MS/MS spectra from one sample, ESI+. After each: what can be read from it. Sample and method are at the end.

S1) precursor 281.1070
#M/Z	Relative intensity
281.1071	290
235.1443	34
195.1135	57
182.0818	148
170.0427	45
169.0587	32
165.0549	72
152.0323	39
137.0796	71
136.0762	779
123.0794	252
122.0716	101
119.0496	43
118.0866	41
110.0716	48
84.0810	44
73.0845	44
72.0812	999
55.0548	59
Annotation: Small ions: 136.0762 C8H10NO+, 122.0716 C6H8N3+, 72.0812 C4H10N+, 55.0548 C4H7+. Often a marker: 136.0762 (tyrosine immonium); isomers are possible. Tentative formulas, best first: C12H17N4O2S+ 0.23. Eluted at 37 s.

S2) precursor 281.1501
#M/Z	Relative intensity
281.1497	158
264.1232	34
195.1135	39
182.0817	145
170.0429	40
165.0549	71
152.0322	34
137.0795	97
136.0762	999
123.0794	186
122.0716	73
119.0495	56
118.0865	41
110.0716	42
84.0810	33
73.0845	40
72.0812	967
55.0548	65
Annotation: [M+H]+ of C14H20N2O4; a weak lead is Val-Tyr, CC(C)C(N)C(=O)NC(Cc1ccc(O)cc1)C(=O)O or something close to it. Likely class: Carboxylic acids and derivatives. Eluted at 37 s.
Annotated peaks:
55.0548 C4H7+
72.0812 C4H10N+
118.0865 C5H12NO2+ (C9H9NO2 lost)
119.0495 C8H7O+ (C6H14N2O3 lost)
136.0762 C8H10NO+ (C6H11NO3 lost)
165.0549 C9H9O3+ (C5H12N2O lost)
182.0817 C9H12NO3+ (C5H9NO lost)
281.1497 C14H21N2O4+ (precursor)
Ranked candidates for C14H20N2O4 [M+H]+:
Val-Tyr, CC(C)C(N)C(=O)NC(Cc1ccc(O)cc1)C(=O)O (0.22)
Tyrosyl-Valine, CC(C)C(NC(=O)C(N)Cc1ccc(O)cc1)C(=O)O (0.05)
not listed (0.73)

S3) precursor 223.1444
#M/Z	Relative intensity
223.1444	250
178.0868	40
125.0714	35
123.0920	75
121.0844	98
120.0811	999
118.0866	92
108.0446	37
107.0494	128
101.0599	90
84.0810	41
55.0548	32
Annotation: Best ion formula, uncertain: C12H19N2O2+. Eluted at 38 s.
Annotated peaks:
84.0810 C5H10N+ (C7H9NO2 lost)
101.0599 C5H9O2+ (C7H10N2 lost)
107.0494 C7H7O+ (C5H12N2O lost)
118.0866 C5H12NO2+ (C7H7N lost)
120.0811 C8H10N+ (C4H9NO2 lost)
123.0920 C7H11N2+ (C5H8O2 lost)
223.1444 C12H19N2O2+ (precursor)

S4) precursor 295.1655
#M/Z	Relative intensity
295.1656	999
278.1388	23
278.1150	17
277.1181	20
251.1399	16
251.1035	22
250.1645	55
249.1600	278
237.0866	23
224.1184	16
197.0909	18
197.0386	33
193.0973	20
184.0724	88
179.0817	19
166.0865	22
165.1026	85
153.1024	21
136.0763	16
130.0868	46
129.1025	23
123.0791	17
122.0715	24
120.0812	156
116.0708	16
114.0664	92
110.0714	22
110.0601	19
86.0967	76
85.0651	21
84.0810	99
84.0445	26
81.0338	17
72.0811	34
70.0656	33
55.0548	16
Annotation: Precursor loses CH2O2 to 249.1600. Tentative formulas, best first: C15H23N2O4+ 0.83. The first would be C15H22N2O4 as [M+H]+. Assuming C15H23N2O4+: fragment formulas: 278.1388 C15H20NO4+, 251.1399 C13H19N2O3+, 251.1035 C12H15N2O4+, 249.1600 C14H21N2O2+, 237.0866 C11H13N2O4+, 193.0973 C10H13N2O2+, 179.0817 C9H11N2O2+, 166.0865 C9H12NO2+, 165.1026 C9H13N2O+, 153.1024 C8H13N2O+, 136.0763 C8H10NO+, 130.0868 C6H12NO2+, 129.1025 C6H13N2O+, 120.0812 C8H10N+, 110.0601 C6H8NO+, 86.0967 C5H12N+, 85.0651 C5H9O+, 84.0810 C5H10N+, 84.0445 C4H6NO+, 81.0338 C5H5O+, 72.0811 C4H10N+, 70.0656 C4H8N+, 55.0548 C4H7+. Eluted at 38 s.

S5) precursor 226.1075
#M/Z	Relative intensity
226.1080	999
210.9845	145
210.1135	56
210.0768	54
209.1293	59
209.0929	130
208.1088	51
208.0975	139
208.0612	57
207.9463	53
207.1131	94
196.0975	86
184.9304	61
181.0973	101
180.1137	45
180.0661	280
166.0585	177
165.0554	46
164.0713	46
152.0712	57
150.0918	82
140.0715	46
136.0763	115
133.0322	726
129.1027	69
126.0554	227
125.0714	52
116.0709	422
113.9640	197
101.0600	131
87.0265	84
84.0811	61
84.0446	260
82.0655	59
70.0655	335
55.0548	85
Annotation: Ion C11H16NO4+, likely [M+H]+ of C11H15NO4; structure open. Eluted at 39 s.
Annotated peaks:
55.0548 C4H7+ (C7H9NO4 lost)
70.0655 C4H8N+ (C7H8O4 lost)
82.0655 C5H8N+ (C6H8O4 lost)
84.0446 C4H6NO+ (C7H10O3 lost)
84.0811 C5H10N+ (C6H6O4 lost)
101.0600 C5H9O2+ (C6H7NO2 lost)
116.0709 C5H10NO2+ (C6H6O2 lost)
126.0554 C6H8NO2+ (C5H8O2 lost)
136.0763 C8H10NO+ (C3H6O3 lost)
140.0715 C7H10NO2+ (C4H6O2 lost)
150.0918 C9H12NO+ (C2H4O3 lost)
152.0712 C8H10NO2+ (C3H6O2 lost)
164.0713 C9H10NO2+ (C2H6O2 lost)
165.0554 C9H9O3+ (C2H7NO lost)
180.0661 C9H10NO3+ (C2H6O lost)
196.0975 C10H14NO3+ (CH2O lost)
208.0975 C11H14NO3+ (H2O lost)
210.0768 C10H12NO4+ (CH4 lost)
226.1080 C11H16NO4+ (precursor)

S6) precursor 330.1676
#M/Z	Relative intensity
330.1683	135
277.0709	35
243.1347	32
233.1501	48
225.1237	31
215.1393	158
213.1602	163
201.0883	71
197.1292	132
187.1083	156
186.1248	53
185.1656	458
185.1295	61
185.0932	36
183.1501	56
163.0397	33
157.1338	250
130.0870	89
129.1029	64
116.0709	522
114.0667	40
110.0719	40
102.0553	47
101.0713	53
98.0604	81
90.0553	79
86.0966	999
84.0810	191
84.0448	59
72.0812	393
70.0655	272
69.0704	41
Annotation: Best ion formula, uncertain: C14H24N3O6+. Eluted at 40 s.
Annotated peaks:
69.0704 C5H9+
70.0655 C4H8N+
72.0812 C4H10N+
84.0448 C4H6NO+
84.0810 C5H10N+
86.0966 C5H12N+
90.0553 C3H8NO2+
98.0604 C5H8NO+
101.0713 C4H9N2O+
102.0553 C4H8NO2+
110.0719 C5H8N3+
116.0709 C5H10NO2+
129.1029 C6H13N2O+
130.0870 C6H12NO2+
157.1338 C8H17N2O+ (C6H7NO5 lost)
183.1501 C10H19N2O+ (C4H5NO5 lost)
185.1295 C9H17N2O2+ (C5H7NO4 lost)
185.1656 C10H21N2O+ (C4H3NO5 lost)
186.1248 C8H16N3O2+ (C6H8O4 lost)
187.1083 C8H15N2O3+ (C6H9NO3 lost)
197.1292 C10H17N2O2+ (C4H7NO4 lost)
201.0883 C8H13N2O4+ (C6H11NO2 lost)
213.1602 C11H21N2O2+ (C3H3NO4 lost)
215.1393 C10H19N2O3+ (C4H5NO3 lost)
233.1501 C10H21N2O4+ (C4H3NO2 lost)
330.1683 C14H24N3O6+ (precursor)

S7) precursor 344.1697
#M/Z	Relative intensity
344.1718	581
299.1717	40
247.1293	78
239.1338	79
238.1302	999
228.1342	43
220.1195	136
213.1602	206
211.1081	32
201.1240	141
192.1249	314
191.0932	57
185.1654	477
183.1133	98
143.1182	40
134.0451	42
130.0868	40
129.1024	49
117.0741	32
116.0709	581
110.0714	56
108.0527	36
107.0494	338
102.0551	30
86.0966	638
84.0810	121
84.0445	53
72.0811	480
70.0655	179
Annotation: Small ions: 116.0709 C5H10NO2+, 110.0714 C5H8N3+, 107.0494 C7H7O+, 86.0966 C5H12N+, 84.0810 C5H10N+, 84.0445 C4H6NO+, 72.0811 C4H10N+, 70.0655 C4H8N+. Often a marker: 86.0966 (leucine or isoleucine immonium), 70.0655 (proline immonium); isomers are possible. Eluted at 40 s.

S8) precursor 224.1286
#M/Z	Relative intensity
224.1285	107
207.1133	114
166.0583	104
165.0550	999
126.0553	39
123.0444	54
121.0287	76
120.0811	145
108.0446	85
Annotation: Ion C12H18NO3+, likely [M]+ of C12H18NO3; structure open. Eluted at 40 s.
Annotated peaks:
108.0446 C6H6NO+ (C6H12O2 lost)
120.0811 C8H10N+ (C4H8O3 lost)
121.0287 C7H5O2+ (C5H13NO lost)
123.0444 C7H7O2+ (C5H11NO lost)
165.0550 C9H9O3+ (C3H9N lost)
224.1285 C12H18NO3+ (precursor)
Ranked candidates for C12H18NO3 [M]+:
4-Hydroxybenzoylcholine, C[N+](C)(C)CCOC(=O)c1ccc(O)cc1 (0.30)
not listed (0.70)

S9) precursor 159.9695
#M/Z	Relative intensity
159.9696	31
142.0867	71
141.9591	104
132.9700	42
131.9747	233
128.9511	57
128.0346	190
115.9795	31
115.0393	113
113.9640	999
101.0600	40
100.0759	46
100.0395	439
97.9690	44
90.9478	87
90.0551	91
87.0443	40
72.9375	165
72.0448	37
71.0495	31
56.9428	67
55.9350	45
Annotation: Probably not a sample metabolite as such: iron adduct ion, FeC3H6NO3+. Eluted at 42 s.

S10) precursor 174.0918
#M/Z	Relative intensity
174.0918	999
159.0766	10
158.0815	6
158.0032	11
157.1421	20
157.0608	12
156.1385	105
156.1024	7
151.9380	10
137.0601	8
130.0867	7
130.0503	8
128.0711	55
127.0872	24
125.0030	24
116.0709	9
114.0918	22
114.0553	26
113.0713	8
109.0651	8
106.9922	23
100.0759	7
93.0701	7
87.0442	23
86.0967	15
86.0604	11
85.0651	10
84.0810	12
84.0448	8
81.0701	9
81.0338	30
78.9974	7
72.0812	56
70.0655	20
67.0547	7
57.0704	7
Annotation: Small ions: 93.0701 C7H9+, 81.0701 C6H9+, 81.0338 C5H5O+, 67.0547 C5H7+. Eluted at 42 s.

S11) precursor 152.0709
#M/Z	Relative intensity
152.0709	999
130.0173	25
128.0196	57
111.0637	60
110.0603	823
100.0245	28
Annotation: Likely Acetaminophen, CC(=O)Nc1ccc(O)cc1 or a close isomer (C8H9NO2, [M+H]+). Likely class: Phenols. Eluted at 44 s.
Annotated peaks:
110.0603 C6H8NO+ (C2H2O lost)
152.0709 C8H10NO2+ (precursor)
Ranked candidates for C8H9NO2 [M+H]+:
Acetaminophen, CC(=O)Nc1ccc(O)cc1 (0.24)
not listed (0.76)

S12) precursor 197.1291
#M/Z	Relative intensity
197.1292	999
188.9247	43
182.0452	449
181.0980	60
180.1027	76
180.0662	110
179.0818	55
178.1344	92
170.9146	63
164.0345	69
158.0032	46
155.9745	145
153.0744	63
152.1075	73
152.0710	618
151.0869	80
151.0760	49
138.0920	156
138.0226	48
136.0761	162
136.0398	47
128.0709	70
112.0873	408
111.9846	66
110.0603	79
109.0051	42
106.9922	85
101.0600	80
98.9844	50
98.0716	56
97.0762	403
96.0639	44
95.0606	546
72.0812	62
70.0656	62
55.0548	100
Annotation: Ion C10H17N2O2+, likely [M+NH4]+ of C10H13NO2; structure open. Eluted at 45 s.
Annotated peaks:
55.0548 C4H7+ (C6H10N2O2 lost)
70.0656 C4H8N+ (C6H9NO2 lost)
72.0812 C4H10N+ (C6H7NO2 lost)
95.0606 C5H7N2+ (C5H10O2 lost)
97.0762 C5H9N2+ (C5H8O2 lost)
101.0600 C5H9O2+ (C5H8N2 lost)
110.0603 C6H8NO+ (C4H9NO lost)
128.0709 C6H10NO2+ (C4H7N lost)
136.0761 C8H10NO+ (C2H7NO lost)
138.0920 C8H12NO+ (C2H5NO lost)
151.0760 C9H11O2+ (CH6N2 lost)
151.0869 C8H11N2O+ (C2H6O lost)
152.0710 C8H10NO2+ (C2H7N lost)
152.1075 C9H14NO+ (CH3NO lost)
180.1027 C10H14NO2+ (NH3 lost)
181.0980 C9H13N2O2+ (CH4 lost)
197.1292 C10H17N2O2+ (precursor)
Ranked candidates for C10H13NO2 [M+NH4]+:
Salsolinol, CC1NCCc2cc(O)c(O)cc21 (0.18)
3,4-Methylenedioxyamphetamine (MDA), CC(N)Cc1ccc2c(c1)OCO2 (0.04)
not listed (0.78)

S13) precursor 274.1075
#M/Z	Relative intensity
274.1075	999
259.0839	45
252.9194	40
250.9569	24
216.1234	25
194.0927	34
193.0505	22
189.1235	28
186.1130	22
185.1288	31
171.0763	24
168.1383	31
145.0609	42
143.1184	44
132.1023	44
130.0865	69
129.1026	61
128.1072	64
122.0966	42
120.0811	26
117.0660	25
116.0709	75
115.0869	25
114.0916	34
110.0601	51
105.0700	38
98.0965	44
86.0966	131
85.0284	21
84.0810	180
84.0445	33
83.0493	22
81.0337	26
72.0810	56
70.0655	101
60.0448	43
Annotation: Best ion formula, uncertain: C15H16NO4+. Eluted at 45 s.

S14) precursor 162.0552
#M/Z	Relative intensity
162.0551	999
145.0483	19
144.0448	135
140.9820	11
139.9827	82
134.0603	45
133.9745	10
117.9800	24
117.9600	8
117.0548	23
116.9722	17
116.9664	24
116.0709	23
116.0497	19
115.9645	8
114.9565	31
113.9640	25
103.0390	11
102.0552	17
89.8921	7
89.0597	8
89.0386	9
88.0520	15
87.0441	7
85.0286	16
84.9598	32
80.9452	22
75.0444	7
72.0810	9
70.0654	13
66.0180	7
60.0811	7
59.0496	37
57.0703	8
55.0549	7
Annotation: Ion C9H8NO2+, likely [M+H]+ of C9H7NO2; structure open. Eluted at 45 s.

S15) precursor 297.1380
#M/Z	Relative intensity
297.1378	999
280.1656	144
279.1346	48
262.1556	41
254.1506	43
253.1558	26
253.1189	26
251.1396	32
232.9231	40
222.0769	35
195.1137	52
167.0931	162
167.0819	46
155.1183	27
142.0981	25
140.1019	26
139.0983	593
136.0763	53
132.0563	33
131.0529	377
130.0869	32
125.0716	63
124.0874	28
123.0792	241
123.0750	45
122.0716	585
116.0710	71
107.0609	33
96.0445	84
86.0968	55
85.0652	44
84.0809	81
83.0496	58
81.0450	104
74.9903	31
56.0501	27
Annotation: Small ions: 167.0931 C7H11N4O+, 167.0819 C8H11N2O2+, 139.0983 C6H11N4+, 136.0763 C8H10NO+, 130.0869 C6H12NO2+, 125.0716 C6H9N2O+, 122.0716 C6H8N3+, 116.0710 C5H10NO2+, 107.0609 C6H7N2+, 96.0445 C5H6NO+, 86.0968 C5H12N+, 85.0652 C5H9O+, 84.0809 C5H10N+, 83.0496 C5H7O+, 81.0450 C4H5N2+. Tentative formulas, best first: C13H21N4O2S+ 0.17. Eluted at 46 s.

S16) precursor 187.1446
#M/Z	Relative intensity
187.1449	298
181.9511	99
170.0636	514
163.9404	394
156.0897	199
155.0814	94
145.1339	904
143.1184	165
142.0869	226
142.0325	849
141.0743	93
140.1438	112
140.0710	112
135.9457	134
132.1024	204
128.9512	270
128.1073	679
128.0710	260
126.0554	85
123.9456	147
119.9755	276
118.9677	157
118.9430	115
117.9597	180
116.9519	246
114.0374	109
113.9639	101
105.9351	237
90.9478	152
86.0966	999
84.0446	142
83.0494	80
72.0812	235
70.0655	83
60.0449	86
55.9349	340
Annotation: N-(5-acetamidopentyl)acetamide, CC(=O)NCCCCCNC(C)=O; C9H18N2O2, [M+H]+. No standard was run. Eluted at 46 s.

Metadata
Organism: Homo sapiens
Mass spectrometer: Q Exactive
Study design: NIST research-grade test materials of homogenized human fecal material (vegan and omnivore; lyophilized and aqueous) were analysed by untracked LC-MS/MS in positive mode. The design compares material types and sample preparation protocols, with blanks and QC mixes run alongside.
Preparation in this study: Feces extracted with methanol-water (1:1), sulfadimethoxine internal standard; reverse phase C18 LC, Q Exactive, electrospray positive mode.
Material: feces
Method: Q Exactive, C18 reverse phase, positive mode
Extract: methanol-water (1:1)
Material form: aqueous
Treatment: omnivore diet
Data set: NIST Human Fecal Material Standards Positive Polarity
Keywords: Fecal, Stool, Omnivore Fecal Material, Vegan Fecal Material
